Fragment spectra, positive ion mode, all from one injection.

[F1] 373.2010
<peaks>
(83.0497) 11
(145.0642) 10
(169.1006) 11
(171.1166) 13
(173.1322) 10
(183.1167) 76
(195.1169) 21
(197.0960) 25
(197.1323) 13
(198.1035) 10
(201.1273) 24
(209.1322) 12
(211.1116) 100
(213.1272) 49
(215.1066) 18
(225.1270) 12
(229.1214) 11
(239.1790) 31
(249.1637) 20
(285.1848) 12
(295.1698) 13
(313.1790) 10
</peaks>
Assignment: Low-mass fragments fit 173.1322 C13H17+, 171.1166 C13H15+, 83.0497 C5H7O+. Formula: undetermined. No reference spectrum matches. RT = 210 s

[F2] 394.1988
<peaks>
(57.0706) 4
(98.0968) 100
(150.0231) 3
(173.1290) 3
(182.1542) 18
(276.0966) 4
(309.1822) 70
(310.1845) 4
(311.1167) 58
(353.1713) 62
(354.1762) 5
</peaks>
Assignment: Low-mass fragments fit 98.0968 C6H12N+. Formula: undetermined. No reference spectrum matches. RT = 210 s

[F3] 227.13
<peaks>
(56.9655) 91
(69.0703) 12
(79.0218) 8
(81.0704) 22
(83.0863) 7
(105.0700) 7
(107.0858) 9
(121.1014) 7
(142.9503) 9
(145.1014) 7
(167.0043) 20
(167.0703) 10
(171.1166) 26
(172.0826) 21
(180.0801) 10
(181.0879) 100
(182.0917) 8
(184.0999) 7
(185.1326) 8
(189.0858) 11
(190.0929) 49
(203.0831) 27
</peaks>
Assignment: Low-mass fragments fit 171.1166 C13H15+, 107.0858 C8H11+, 105.0700 C8H9+, 83.0863 C6H11+, 81.0704 C6H9+, 69.0703 C5H9+. Formula: undetermined. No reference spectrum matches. RT = 211 s

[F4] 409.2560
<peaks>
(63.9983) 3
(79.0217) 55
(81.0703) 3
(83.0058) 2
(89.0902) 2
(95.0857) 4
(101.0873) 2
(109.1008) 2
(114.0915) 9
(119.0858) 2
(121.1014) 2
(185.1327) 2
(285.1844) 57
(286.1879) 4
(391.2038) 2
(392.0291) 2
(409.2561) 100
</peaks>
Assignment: Low-mass fragments fit 114.0915 C6H12NO+, 95.0857 C7H11+, 81.0703 C6H9+. Formula: undetermined. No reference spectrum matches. RT = 212 s

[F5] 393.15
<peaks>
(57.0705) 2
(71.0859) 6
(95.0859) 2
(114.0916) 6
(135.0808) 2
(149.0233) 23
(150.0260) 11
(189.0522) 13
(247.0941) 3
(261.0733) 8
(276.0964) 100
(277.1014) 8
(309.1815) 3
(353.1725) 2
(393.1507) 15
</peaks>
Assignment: Low-mass fragments fit 114.0916 C6H12NO+, 71.0859 C5H11+. Formula: undetermined. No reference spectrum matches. RT = 212 s

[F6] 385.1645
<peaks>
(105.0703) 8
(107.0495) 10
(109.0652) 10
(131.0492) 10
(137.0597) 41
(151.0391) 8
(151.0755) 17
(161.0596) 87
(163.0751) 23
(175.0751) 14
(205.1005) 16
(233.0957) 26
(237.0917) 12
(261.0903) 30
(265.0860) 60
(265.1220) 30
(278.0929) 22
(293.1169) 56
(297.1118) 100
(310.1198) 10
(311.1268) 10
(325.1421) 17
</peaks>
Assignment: Low-mass fragments fit 109.0652 C7H9O+, 107.0495 C7H7O+, 105.0703 C8H9+. Formula: undetermined. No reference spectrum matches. RT = 212 s

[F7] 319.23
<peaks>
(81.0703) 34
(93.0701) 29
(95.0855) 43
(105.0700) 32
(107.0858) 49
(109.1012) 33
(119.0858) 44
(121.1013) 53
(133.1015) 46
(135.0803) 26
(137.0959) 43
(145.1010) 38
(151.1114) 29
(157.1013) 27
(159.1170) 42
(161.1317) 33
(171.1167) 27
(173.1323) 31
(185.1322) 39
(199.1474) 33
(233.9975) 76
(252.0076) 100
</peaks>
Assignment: Low-mass fragments fit 119.0858 C9H11+, 109.1012 C8H13+, 107.0858 C8H11+, 105.0700 C8H9+, 95.0855 C7H11+, 93.0701 C7H9+, 81.0703 C6H9+. Formula: undetermined. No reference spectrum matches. RT = 213 s

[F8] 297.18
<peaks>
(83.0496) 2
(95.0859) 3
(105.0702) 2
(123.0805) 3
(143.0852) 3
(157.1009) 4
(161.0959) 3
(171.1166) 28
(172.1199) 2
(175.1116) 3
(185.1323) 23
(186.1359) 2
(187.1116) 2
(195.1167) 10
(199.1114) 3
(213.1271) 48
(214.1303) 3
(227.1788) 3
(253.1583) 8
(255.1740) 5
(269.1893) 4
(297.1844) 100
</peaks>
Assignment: Low-mass fragments fit 123.0805 C8H11O+, 95.0859 C7H11+. Formula: undetermined. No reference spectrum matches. RT = 214 s

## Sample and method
Sample origin: Euphorbiaceae
Instrument: Q-Exactive Plus
Preparation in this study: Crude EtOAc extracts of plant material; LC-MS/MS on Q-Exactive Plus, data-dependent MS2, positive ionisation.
Extract: ethyl acetate
Material: plant crude extract
Method: Q-Exactive Plus, ddMS2, positive mode
Setting: New Caledonia
Project: New Caledonian Euphorbiaceae part2
Repository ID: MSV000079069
